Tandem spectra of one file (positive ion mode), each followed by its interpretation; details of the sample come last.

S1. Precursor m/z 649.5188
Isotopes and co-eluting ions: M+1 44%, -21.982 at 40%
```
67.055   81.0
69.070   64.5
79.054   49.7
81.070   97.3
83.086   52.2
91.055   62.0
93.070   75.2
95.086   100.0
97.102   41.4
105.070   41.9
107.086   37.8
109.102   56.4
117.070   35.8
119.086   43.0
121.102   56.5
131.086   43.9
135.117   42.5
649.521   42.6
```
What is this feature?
C43H69O4+; most likely C43H70O5 as [M+H-H2O]+. No structure assigned. Likely class: Glycerolipids. Elutes at 20.4 min. CE 27.5.
Peak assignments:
  67.055 C5H7+
  69.070 C5H9+
  79.054 C6H7+
  81.070 C6H9+
  83.086 C6H11+
  91.055 C7H7+
  93.070 C7H9+
  95.086 C7H11+
  97.102 C7H13+
  105.070 C8H9+
  107.086 C8H11+
  109.102 C8H13+
  117.070 C9H9+
  119.086 C9H11+
  121.102 C9H13+
  131.086 C10H11+
  135.117 C10H15+
  649.521 C43H69O4+ (precursor)

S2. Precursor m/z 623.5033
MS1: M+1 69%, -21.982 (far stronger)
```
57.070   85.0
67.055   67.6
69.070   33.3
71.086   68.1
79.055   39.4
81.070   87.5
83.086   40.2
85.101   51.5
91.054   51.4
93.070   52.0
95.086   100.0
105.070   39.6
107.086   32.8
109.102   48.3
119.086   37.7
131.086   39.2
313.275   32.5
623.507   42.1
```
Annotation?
Best ion formula, uncertain: C41H67O4+. Elutes at 20.4 min. CE 27.5.
Peak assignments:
  57.070 C4H9+
  67.055 C5H7+
  69.070 C5H9+
  71.086 C5H11+
  79.055 C6H7+
  81.070 C6H9+
  83.086 C6H11+
  85.101 C6H13+
  91.054 C7H7+
  93.070 C7H9+
  95.086 C7H11+
  105.070 C8H9+
  107.086 C8H11+
  109.102 C8H13+
  119.086 C9H11+
  131.086 C10H11+
  313.275 C19H37O3+
  623.507 C41H67O4+ (precursor)

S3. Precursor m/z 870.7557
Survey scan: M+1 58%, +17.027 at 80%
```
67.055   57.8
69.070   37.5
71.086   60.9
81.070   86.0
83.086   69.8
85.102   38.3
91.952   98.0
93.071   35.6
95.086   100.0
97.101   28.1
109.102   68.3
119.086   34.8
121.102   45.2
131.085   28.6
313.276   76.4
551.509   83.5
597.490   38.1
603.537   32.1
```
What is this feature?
Best ion formula, uncertain: C55H100NO6+. Elutes at 20.4 min. CE 27.5.
Peak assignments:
  67.055 C5H7+
  69.070 C5H9+
  71.086 C5H11+
  81.070 C6H9+
  83.086 C6H11+
  85.102 C6H13+
  93.071 C7H9+
  95.086 C7H11+
  97.101 C7H13+
  109.102 C8H13+
  119.086 C9H11+
  121.102 C9H13+
  131.085 C10H11+
  313.276 C19H37O3+
  597.490 C39H65O4+
  603.537 C39H71O4+

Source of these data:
Source: Mus musculus
Instrument: Thermo Q Exactive Orbitrap
Sample metadata: treatment: vehicle; material: blood plasma; medium: control diet; chromatography: Reversed phase; Thermo Acclaim C30 (150 x 2.1mm,3um)
Study: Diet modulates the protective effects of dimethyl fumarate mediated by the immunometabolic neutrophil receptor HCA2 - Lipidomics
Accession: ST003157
